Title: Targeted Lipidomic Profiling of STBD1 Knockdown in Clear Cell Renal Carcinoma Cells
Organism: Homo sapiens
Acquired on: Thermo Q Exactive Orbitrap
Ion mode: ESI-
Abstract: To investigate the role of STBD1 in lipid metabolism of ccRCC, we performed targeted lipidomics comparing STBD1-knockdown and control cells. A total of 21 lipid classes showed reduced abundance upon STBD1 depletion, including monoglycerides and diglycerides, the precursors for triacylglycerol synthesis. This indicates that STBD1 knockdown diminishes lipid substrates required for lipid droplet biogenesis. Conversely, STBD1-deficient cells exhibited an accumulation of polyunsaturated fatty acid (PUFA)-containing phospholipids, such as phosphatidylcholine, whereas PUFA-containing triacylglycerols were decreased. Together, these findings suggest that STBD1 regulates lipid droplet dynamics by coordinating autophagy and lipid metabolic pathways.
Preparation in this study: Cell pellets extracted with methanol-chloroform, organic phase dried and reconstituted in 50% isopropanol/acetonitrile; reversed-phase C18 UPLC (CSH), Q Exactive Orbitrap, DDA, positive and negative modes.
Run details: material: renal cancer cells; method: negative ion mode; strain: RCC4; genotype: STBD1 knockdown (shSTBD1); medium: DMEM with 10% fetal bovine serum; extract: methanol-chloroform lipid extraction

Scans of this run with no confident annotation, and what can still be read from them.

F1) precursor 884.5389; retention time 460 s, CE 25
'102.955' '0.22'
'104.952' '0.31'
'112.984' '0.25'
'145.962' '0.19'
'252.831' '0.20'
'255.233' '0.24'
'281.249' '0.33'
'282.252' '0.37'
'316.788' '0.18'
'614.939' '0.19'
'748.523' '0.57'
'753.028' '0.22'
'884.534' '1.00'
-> The ion is C47H80O13P-. What was isolated is the M+1 isotope of that ion.

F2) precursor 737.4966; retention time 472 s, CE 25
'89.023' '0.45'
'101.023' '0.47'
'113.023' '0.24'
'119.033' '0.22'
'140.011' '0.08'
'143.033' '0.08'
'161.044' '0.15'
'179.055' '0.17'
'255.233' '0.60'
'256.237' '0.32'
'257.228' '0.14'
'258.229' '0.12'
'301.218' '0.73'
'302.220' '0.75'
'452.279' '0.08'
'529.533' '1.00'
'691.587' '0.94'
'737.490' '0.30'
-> The ion is C41H71NO8P-. What was isolated is the M+1 isotope of that ion. The spectrum may be mixed.

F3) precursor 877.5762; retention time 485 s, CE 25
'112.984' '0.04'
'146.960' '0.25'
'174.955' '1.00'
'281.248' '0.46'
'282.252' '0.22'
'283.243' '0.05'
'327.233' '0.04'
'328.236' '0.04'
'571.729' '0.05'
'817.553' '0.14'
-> Ion formula probably C49H83NO10P-. What was isolated is the M+1 isotope of that ion. The spectrum may be mixed.

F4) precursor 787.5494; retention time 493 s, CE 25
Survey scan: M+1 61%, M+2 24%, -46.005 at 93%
'80.936' '0.04'
'128.155' '0.05'
'138.987' '0.04'
'281.219' '0.07'
'281.249' '1.00' C18H33O2-
'295.264' '0.94' C19H35O2-
'780.830' '0.05'
'787.549' '0.31' C43H80O10P- precursor
-> Ion formula probably C43H80O10P-. Class: Glycerophospholipids.

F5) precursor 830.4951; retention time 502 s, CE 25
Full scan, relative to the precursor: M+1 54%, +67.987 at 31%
'96.958' '0.10'
'96.968' '0.12'
'218.071' '0.09'
'255.233' '0.57' C16H31O2-
'283.243' '0.43' C21H31-
'310.213' '0.11'
'327.232' '1.00' C22H31O2-
'588.104' '0.11'
'649.792' '0.12'
'712.172' '0.11'
'762.507' '0.54'
'770.549' '0.11'
-> Ion formula probably C44H74NNaO10P-. Another ion of the same compound would help confirm this.

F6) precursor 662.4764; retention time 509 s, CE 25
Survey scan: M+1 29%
'174.083' '0.05'
'199.171' '0.15' C12H23O2-
'227.201' '1.00' C14H27O2-
'255.233' '0.68' C16H31O2-
'400.454' '0.04'
'662.478' '0.25' C35H69NO8P- precursor
-> [M-H]- of C35H70NO8P; a weak lead is CCCCCCCCCCCCCCC(=O)OCC(COP(=O)(O)OCCCN)OC(=O)CCCCCCCCCCCCC or something close to it. Class: Glycerophospholipids.

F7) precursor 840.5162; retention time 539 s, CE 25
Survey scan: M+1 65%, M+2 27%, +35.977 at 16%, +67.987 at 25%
'229.196' '0.09' C17H25-
'269.248' '0.17' C17H33O2-
'283.243' '0.44' C21H31-
'303.232' '0.50' C20H31O2-
'327.233' '1.00' C22H31O2-
'444.287' '0.09'
'462.300' '0.26'
'672.788' '0.05'
'682.914' '0.05'
'772.530' '0.58' C45H75NO7P-
'780.554' '0.20'
-> Likely the lipid PE O-40:8 (C45H76NO7P, [M-H+HCOONa]-). Another ion of the same compound would help confirm this.

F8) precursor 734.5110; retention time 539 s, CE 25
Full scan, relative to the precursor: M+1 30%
'227.201' '0.14' C14H27O2-
'257.227' '0.22' C19H29-
'301.217' '1.00' C20H29O2-
'432.288' '0.07' C22H43NO5P-
'450.299' '0.18' C22H45NO6P-
'674.515' '0.06'
'734.518' '0.20' C42H73NO7P- precursor
-> Ion formula probably C42H73NO7P-.
